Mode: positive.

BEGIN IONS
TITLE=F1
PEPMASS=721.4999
309.274 4 C18H38NaO2+
311.294 4 C20H39O2+
721.503 100 precursor
END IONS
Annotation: Tentative composition C36H74NaO12+. Another ion of the same compound would help confirm this. Estimated probability 0.72. tR 9.7 min.

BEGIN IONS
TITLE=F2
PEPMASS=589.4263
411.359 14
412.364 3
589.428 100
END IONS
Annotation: Tentatively CCCCCCCCCCCCCCOCCOCCOCCOCCOCCOCCOCCOCCO or a related isomer (C30H62O9, [M+Na]+). A better scan would help confirm this. Estimated probability 0.58. tR 9.8 min.
Candidates for C30H62O9 [M+Na]+, with the chance of each: CCCCCCCCCCCCCCOCCOCCOCCOCCOCCOCCOCCOCCO 0.58; something else 0.42

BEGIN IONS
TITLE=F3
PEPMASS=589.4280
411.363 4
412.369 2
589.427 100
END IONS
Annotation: Tentatively CCCCCCCCCCCCCCOCCOCCOCCOCCOCCOCCOCCOCCO or a related isomer (C30H62O9, [M+Na]+). A better scan would help confirm this. Estimated probability 0.58. tR 9.8 min.
Candidates for C30H62O9 [M+Na]+, with the chance of each: CCCCCCCCCCCCCCOCCOCCOCCOCCOCCOCCOCCOCCO 0.58; something else 0.42

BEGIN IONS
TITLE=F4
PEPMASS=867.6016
133.086 2 C6H13O3+
457.297 2
867.602 100 precursor
END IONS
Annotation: Tentatively CCCCCCCCCCCCCCCOCCOCCOCCOCCOCCOCCOCCOCCOCCOCCOCCOCCOCCOCCO or a related isomer (C43H88O15, [M+Na]+). A better scan would help confirm this. Estimated probability 0.52. tR 10.1 min.
Candidates for C43H88O15 [M+Na]+, with the chance of each: CCCCCCCCCCCCCCCOCCOCCOCCOCCOCCOCCOCCOCCOCCOCCOCCOCCOCCOCCO 0.52; something else 0.48

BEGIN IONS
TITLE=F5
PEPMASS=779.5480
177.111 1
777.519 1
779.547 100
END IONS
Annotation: Ion formula C39H80NaO13+; adduct and structure open. Another ion of the same compound would help confirm this. tR 10.1 min.

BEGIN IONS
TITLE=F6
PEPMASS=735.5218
177.111 1 C8H17O4+
615.444 1
735.522 100 precursor
END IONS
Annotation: Likely formula C37H76O12 ([M+Na]+, ion C37H76NaO12+). Likely class: Organooxygen compounds. Another ion of the same compound would help confirm this. Estimated probability 0.88. tR 10.1 min.

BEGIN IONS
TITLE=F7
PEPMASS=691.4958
133.087 6 C6H13O3+
144.075 3
166.090 3
177.110 3
283.261 3 C18H35O2+
377.215 3
571.402 3 C28H59O11+
691.497 100 precursor
END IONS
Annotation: Likely formula C35H72O11 ([M+Na]+, ion C35H72NaO11+). A better scan would help confirm this. Estimated probability 0.75. tR 10.2 min.
Candidates for C35H72O11 [M+Na]+, with the chance of each: CCCCCCCCCCCCCCCOCCOCCOCCOCCOCCOCCOCCOCCOCCOCCO 0.32; CCCCCCCCCCCCCOCCOCCOCCOCCOCCOCCOCCOCCOCCOCCOCC 0.06; CCCCCCCCCCCCOCC(C)OCC(C)OCC(C)OCCOCCOCCOCCOCCOCCOCCO 0.03; something else 0.59

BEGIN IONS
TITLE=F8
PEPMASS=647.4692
133.086 4 C6H13O3+
144.075 3
166.092 2
177.111 6 C8H17O4+
311.302 2
377.217 2 C16H34NaO8+
441.316 2 C23H46NaO6+
647.470 100 precursor
END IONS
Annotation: Likely formula C33H68O10 ([M+Na]+, ion C33H68NaO10+). Estimated probability 0.74. tR 10.2 min.
Candidates for C33H68O10 [M+Na]+, with the chance of each: CCCCCCCCCCCCCCCOCCOCCOCCOCCOCCOCCOCCOCCOCCO 0.39; CCCCCCCCCCCCCOCCOCCOCCOCCOCCOCCOCCOCCOCCOCC 0.12; CCCCCCCCCCCCOCC(C)OCC(C)OCC(C)OCCOCCOCCOCCOCCOCCO 0.05; something else 0.44

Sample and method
Species named by the depositors: Homo sapiens
Mass spectrometer: maXis
Health: no asthma
Material: child mattress dust
Data set: Mattress Dust
MassIVE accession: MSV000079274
